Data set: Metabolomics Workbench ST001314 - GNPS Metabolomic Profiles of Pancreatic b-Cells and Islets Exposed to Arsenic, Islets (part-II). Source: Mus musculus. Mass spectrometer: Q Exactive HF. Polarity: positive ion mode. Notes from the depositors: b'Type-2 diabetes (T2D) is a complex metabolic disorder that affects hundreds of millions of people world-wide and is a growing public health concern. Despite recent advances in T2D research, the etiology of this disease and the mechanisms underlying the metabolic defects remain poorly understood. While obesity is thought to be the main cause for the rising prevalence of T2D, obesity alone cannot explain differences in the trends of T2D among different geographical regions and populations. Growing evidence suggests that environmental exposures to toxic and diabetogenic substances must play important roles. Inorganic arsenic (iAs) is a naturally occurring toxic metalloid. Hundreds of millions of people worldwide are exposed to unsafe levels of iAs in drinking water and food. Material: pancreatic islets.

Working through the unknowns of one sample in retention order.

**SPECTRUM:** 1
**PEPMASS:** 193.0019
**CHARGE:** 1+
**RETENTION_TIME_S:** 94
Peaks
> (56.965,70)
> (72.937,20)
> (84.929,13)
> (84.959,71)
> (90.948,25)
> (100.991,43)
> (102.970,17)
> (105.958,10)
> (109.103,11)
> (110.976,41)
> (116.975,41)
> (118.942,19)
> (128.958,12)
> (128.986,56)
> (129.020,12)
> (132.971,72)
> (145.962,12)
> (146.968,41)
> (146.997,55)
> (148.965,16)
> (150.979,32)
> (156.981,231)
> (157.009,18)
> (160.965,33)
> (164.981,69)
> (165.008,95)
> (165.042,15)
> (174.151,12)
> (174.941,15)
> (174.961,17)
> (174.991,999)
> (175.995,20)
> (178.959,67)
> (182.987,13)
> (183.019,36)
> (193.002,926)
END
Likely inorganic or metal-containing ion. Confidence 0.80.

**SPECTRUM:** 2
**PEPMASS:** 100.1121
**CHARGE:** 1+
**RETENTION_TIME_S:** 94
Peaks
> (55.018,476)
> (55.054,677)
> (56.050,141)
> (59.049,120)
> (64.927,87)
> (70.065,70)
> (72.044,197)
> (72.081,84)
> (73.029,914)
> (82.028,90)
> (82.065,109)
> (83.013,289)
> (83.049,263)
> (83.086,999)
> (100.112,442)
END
Tentatively Cyclohexylamine, NC1CCCCC1 (C6H13N, [M+H]+).

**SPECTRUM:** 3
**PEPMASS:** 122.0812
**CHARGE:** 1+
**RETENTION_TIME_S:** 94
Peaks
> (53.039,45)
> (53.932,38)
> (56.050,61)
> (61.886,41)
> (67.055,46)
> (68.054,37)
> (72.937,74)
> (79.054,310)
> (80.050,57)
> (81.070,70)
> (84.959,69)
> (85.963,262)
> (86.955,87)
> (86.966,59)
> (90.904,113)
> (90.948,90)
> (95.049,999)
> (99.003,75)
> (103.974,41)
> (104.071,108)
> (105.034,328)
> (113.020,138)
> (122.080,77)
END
The ion is C4H12NO3+. This ion alone may not settle the call. Much of the strong signal is not assigned to this ion.

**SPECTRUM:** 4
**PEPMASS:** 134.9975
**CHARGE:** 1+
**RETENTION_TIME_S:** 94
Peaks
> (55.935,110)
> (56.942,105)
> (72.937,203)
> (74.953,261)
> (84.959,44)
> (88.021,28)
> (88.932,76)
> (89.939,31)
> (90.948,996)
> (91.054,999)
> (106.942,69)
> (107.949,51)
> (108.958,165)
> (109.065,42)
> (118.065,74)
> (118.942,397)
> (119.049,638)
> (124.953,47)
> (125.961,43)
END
Likely inorganic or metal-containing ion. Confidence 0.80.

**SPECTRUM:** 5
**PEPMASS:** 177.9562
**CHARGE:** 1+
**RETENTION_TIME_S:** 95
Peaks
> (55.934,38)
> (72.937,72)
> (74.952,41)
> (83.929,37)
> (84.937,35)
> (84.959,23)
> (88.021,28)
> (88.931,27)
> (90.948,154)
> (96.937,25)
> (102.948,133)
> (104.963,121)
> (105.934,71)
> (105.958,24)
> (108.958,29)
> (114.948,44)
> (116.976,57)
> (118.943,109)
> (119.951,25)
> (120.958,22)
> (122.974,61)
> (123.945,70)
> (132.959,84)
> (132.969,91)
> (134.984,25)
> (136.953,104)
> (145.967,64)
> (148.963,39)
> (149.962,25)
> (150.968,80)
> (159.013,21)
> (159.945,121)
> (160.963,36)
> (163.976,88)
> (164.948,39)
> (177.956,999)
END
Likely inorganic or metal-containing ion. Confidence 0.80.

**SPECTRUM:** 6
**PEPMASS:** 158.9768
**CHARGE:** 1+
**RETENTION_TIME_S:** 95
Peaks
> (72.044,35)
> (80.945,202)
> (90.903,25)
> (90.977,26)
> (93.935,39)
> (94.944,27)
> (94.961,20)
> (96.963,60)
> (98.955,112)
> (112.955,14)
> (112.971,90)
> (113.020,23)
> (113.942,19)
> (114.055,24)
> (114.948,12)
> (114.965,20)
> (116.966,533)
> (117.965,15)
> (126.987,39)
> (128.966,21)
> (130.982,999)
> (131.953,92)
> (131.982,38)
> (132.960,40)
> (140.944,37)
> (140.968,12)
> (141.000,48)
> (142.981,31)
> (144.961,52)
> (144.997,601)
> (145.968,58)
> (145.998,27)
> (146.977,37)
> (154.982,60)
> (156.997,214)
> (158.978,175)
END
Likely inorganic or metal-containing ion. Confidence 0.80.

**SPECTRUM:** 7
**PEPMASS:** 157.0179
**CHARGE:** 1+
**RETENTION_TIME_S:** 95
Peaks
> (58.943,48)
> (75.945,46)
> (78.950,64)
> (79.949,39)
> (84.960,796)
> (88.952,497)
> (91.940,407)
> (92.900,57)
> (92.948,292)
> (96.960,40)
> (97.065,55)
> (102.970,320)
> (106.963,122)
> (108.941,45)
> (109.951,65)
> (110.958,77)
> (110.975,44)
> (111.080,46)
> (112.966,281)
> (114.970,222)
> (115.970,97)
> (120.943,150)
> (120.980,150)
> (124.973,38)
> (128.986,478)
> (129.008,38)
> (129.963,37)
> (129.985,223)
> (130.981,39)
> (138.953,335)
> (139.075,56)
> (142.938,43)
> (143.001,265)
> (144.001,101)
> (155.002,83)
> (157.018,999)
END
Likely inorganic or metal-containing ion. Confidence 0.80.

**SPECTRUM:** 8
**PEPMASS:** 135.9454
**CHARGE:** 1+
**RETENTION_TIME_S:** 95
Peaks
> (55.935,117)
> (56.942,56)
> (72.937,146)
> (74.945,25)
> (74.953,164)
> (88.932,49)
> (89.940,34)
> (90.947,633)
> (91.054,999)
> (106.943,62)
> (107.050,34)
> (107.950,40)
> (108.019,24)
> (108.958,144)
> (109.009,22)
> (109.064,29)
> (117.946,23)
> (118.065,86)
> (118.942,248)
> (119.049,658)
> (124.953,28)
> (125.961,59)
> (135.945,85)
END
Likely inorganic or metal-containing ion. Confidence 0.80.

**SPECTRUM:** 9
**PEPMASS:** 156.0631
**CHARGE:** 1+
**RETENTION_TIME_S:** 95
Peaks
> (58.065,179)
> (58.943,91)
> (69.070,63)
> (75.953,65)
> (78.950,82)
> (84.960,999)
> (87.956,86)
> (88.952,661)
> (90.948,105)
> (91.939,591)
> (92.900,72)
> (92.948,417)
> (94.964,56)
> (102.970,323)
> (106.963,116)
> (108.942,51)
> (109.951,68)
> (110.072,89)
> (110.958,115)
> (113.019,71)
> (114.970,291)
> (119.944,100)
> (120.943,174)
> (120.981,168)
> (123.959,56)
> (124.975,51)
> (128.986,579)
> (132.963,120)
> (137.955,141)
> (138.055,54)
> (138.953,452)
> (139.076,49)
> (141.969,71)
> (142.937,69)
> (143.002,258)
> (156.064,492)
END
Likely inorganic or metal-containing ion. Confidence 0.80.

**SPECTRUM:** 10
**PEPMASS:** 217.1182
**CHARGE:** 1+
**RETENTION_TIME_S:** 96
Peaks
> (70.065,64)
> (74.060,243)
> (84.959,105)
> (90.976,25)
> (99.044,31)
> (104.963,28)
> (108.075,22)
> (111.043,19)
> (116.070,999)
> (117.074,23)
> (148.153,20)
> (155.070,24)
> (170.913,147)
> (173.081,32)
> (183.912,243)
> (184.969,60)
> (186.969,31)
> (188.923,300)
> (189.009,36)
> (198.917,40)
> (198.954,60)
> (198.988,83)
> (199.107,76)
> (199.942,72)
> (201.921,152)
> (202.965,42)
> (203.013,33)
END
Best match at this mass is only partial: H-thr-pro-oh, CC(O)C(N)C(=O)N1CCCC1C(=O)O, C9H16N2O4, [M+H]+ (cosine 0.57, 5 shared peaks). Formula candidates: C9H17N2O4+ 0.57. The first would be C9H16N2O4 as [M+H]+. If C9H17N2O4+: fragment formulas: 199.107 C9H15N2O3+, 116.070 C5H10NO2+, 74.060 C3H8NO+, 70.065 C4H8N+.

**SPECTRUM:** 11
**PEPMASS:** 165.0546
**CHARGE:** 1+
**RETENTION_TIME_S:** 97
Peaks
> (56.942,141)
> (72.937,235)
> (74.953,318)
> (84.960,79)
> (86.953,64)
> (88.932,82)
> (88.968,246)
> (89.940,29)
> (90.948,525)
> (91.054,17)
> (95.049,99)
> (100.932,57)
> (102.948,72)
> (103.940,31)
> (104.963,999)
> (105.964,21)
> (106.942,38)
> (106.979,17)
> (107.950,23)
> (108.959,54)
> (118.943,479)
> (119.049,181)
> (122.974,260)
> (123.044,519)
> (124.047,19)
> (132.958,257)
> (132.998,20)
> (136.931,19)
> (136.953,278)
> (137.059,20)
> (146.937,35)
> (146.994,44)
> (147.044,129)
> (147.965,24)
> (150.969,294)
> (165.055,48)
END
Likely inorganic or metal-containing ion. Confidence 0.80.

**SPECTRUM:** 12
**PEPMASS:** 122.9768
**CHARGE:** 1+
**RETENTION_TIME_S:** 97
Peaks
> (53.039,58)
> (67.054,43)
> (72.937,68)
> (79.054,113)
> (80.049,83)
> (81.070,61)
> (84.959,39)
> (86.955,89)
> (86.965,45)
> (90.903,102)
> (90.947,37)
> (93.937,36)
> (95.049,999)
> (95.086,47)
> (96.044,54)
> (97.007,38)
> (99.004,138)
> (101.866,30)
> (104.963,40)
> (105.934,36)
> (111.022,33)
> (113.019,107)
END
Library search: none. No formula scored well.

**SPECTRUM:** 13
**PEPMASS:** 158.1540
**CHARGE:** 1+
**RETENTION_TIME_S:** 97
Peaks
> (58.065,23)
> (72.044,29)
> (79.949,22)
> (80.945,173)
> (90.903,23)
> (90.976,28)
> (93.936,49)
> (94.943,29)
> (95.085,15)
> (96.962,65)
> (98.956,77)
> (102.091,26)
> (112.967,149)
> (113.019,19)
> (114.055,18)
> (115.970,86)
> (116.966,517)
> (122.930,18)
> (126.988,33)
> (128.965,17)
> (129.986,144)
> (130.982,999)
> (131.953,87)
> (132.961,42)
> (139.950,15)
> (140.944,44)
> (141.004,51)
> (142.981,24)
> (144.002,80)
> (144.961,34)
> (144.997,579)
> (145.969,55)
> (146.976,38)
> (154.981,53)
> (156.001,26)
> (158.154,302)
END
Tentative composition C9H20NO+. The call may need more than this one scan. Much of the strong signal is not assigned to this ion.

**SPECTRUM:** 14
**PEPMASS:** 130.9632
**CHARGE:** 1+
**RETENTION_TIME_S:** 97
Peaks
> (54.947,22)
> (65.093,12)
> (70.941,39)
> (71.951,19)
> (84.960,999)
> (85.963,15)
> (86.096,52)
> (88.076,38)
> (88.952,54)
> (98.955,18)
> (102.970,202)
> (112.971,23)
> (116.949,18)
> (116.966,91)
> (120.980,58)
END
Likely inorganic or metal-containing ion. Confidence 0.80.

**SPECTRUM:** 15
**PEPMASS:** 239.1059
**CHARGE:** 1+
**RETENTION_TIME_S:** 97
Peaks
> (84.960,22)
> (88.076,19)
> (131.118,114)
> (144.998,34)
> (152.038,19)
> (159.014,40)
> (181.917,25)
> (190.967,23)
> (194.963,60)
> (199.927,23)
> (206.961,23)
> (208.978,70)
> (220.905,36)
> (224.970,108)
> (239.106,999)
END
[M+H]+ of C8H18N2O4S: 4-(2-Hydroxyethyl)-1-piperazineethanesulfonic acid, O=S(=O)(O)CCN1CCN(CCO)CC1.

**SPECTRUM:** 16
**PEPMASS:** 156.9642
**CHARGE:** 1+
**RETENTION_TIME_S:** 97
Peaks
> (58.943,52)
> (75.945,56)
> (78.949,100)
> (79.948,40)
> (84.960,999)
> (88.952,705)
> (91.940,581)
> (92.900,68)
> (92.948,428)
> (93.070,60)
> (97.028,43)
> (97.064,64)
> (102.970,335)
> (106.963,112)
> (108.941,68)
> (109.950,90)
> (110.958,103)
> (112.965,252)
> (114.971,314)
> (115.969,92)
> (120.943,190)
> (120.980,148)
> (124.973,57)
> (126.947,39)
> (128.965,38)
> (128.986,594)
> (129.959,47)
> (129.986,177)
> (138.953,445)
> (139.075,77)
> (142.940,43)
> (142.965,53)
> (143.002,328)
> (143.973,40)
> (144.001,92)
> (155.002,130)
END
Likely inorganic or metal-containing ion. Confidence 0.80.
